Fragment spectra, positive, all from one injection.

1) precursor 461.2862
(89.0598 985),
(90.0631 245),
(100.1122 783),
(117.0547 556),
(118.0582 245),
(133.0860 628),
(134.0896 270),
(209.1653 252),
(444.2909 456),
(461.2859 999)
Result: Fragments with one fitting formula: 133.0860 C6H13O3+, 117.0547 C5H9O3+, 100.1122 C6H14N+, 89.0598 C4H9O2+. Possible markers: 133.0860 (polyethylene glycol unit), 89.0598 (polyethylene glycol unit). Candidate ion formulas, none certain: C22H41N2O8+, score 0.19. Retention 278 s.

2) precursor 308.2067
(117.0912 784) "C6H13O2+",
(135.1017 999) "C6H15O3+",
(137.0598 152) "C8H9O2+",
(155.0704 280) "C8H11O3+",
(157.0868 145) "C8H13O3+",
(173.0810 563),
(227.1279 240) "C12H19O4+",
(245.1387 267) "C12H21O5+",
(263.1488 201) "C12H23O6+",
(290.1426 125)
Result: Best ion formula, uncertain: C14H30NO6+. This ion alone may not settle the call. Retention 327 s.

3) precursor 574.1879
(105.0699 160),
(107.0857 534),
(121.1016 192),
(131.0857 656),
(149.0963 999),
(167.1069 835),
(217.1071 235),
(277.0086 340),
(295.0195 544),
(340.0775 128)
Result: Fragments with one fitting formula: 149.0963 C10H13O+, 131.0857 C10H11+, 121.1016 C9H13+, 107.0857 C8H11+, 105.0699 C8H9+. Candidate ion formulas, none certain: C23H32N3O14+, score 0.23; C19H38NNaO15P+, score 0.13. Retention 551 s.

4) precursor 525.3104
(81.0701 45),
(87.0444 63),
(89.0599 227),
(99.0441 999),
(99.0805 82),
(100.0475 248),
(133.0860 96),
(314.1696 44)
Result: Ion C24H46NO11+, likely [M+NH4]+ of C24H42O11; structure open. Likely class: Organooxygen compounds. What was isolated is the M+1 isotope of that ion. Retention 507 s.

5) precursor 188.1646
(83.0857 61) "C6H11+",
(88.0758 200) "C4H10NO+",
(106.0863 567) "C4H12NO2+",
(188.1646 999) "precursor"
Result: Tentatively Cyclohexyldiethanolamine, OCCN(CCO)C1CCCCC1 (C10H21NO2, [M+H]+). Likely class: Organonitrogen compounds. Retention 91 s.
Possible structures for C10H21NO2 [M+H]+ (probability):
- Cyclohexyldiethanolamine, OCCN(CCO)C1CCCCC1 0.68
- something else 0.32

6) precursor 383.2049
(95.0857 136) "C7H11+",
(103.0756 190) "C5H11O2+",
(107.0857 132) "C8H11+",
(109.1015 123) "C8H13+",
(121.1014 115) "C9H13+",
(145.1014 103) "C11H13+",
(149.0599 181) "C9H9O2+",
(193.1228 119) "C12H17O2+",
(315.1101 115),
(383.2060 999) "precursor"
Result: Best ion formula, uncertain: C20H31O7+. This spectrum alone may not be enough to confirm it. Retention 595 s.

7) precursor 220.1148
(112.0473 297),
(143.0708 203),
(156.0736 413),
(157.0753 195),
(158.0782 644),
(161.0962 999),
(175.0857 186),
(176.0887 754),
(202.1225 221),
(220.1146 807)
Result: Unassigned. Retention 217 s.

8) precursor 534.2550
(89.0602 60) "C4H9O2+",
(99.0441 62) "C5H7O2+",
(111.0443 96) "C6H7O2+",
(155.0708 448) "C8H11O3+",
(173.0811 999) "C8H13O4+",
(199.1334 72) "C11H19O3+",
(402.8162 60),
(429.8999 60),
(437.3743 66),
(517.2287 353) "C24H37O12+"
Result: Ion C24H40NO12+, likely [M+NH4]+ of C24H36O12; structure open. Retention 555 s.
Possible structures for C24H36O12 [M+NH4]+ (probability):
- O=C1CCCCC(=O)OCCOC(=O)CCCCC(=O)OCCOC(=O)CCCCC(=O)OCCO1 (in silico) 0.22
- something else 0.78

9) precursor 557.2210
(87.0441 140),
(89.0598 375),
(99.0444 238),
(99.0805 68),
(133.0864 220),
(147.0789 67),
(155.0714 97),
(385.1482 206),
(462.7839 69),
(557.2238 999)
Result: Fragments with one fitting formula: 133.0864 C6H13O3+, 99.0805 C6H11O+, 99.0444 C5H7O2+, 89.0598 C4H9O2+, 87.0441 C4H7O2+. Possible markers: 133.0864 (polyethylene glycol unit), 89.0598 (polyethylene glycol unit). Retention 445 s.

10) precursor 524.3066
(89.0599 339) "C4H9O2+",
(99.0441 127) "C5H7O2+",
(111.0442 203) "C6H7O2+",
(145.1224 155) "C8H17O2+",
(155.0705 999) "C8H11O3+",
(163.1332 416) "C8H19O3+",
(173.0811 810) "C8H13O4+",
(217.1073 872) "C10H17O5+",
(389.1794 237),
(433.2060 261)
Result: Best ion formula, uncertain: C24H46NO11+. Retention 557 s.

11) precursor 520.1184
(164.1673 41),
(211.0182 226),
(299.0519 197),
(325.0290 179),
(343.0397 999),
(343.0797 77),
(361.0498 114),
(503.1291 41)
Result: Candidate ion formulas, none certain: C20H23N3NaO12+, score 0.13. Retention 144 s.

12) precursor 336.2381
(85.0649 724) "C5H9O+",
(149.0966 205) "C10H13O+",
(167.1071 999) "C10H15O2+",
(185.1177 312),
(255.0871 290),
(273.0958 212),
(291.1345 143),
(318.1003 229),
(318.1362 354),
(319.1290 239)
Result: Best ion formula, uncertain: C16H34NO6+. This spectrum alone may not be enough to confirm it. Retention 214 s.

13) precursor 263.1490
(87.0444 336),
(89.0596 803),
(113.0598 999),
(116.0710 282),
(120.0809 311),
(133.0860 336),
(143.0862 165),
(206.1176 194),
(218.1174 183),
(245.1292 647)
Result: Fragments with one fitting formula: 143.0862 C11H11+, 133.0860 C6H13O3+, 120.0809 C8H10N+, 116.0710 C5H10NO2+, 113.0598 C6H9O2+, 89.0596 C4H9O2+, 87.0444 C4H7O2+. Possible markers: 133.0860 (polyethylene glycol unit), 120.0809 (phenylalanine immonium), 89.0596 (polyethylene glycol unit). Retention 212 s.

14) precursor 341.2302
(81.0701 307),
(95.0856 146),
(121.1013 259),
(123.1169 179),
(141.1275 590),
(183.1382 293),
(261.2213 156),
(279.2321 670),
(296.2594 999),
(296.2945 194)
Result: Fragments with one fitting formula: 141.1275 C9H17O+, 123.1169 C9H15+, 121.1013 C9H13+, 95.0856 C7H11+, 81.0701 C6H9+. Retention 620 s.

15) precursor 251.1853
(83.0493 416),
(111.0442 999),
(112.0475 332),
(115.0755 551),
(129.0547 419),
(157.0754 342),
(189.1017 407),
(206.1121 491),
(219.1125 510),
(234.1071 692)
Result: The ion is C12H27O5+. A better scan would help confirm this. Some main peaks are unassigned, so the spectrum may be mixed. Retention 293 s.

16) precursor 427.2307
(107.0858 58) "C8H11+",
(109.1011 60) "C8H13+",
(123.1173 59) "C9H15+",
(149.0960 58) "C10H13O+",
(257.0999 146) "C10H18NaO6+",
(324.3234 74),
(329.2476 60),
(382.2954 59),
(391.2470 67),
(427.2289 999) "precursor"
Result: Ion C20H36NaO8+, likely [M+Na]+ of C20H36O8; structure open. This ion alone may not settle the call. Retention 593 s.

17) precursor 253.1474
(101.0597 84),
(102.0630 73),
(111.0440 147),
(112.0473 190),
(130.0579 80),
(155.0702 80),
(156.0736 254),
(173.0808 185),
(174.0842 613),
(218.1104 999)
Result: Best ion formula, uncertain: C10H22NO6+. What was isolated is the M+1 isotope of that ion. Retention 216 s.

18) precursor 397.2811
(100.1121 114) "C6H14N+",
(153.1026 154) "C8H13N2O+",
(154.0862 254) "C8H12NO2+",
(171.1131 348) "C8H15N2O2+",
(210.1487 106) "C12H20NO2+",
(270.2188 147) "C14H28N3O2+",
(362.1261 91),
(379.1444 88),
(379.2702 313) "C20H35N4O3+",
(397.2807 999) "precursor"
Result: Best ion formula, uncertain: C20H37N4O4+. Retention 227 s.

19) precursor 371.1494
(105.0336 999) "C7H5O+",
(109.1014 278) "C8H13+",
(145.0648 143) "C10H9O+",
(149.0598 217) "C9H9O2+",
(163.0754 547) "C10H11O2+",
(177.0912 241) "C11H13O2+",
(191.0701 255) "C11H11O3+",
(268.2635 748),
(325.3299 147),
(326.3329 564)
Result: Best ion formula, uncertain: C21H23O6+. Retention 628 s.

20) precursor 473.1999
(87.0442 146) "C4H7O2+",
(89.0598 649) "C4H9O2+",
(99.0803 72) "C6H11O+",
(133.0860 387) "C6H13O3+",
(177.1123 73) "C8H17O4+",
(473.2000 999) "precursor"
Result: Ion C20H34NaO11+, likely [M+Na]+ of C20H34O11; structure open. This ion alone may not settle the call. Retention 370 s.

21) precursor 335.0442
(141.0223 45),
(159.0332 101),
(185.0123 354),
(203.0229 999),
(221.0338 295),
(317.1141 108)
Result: Candidate ion formulas, none certain: C13H11N4O5S+, score 0.09. Retention 147 s.

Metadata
Source given for the study: environmental samples
Instrument: Q Exactive
Material: reef water dissolved organic matter
Setting: coral reef
Study: Moorea2021 Diel PearlJam Recharge
Keywords: Coral reefs, DOM
Accession: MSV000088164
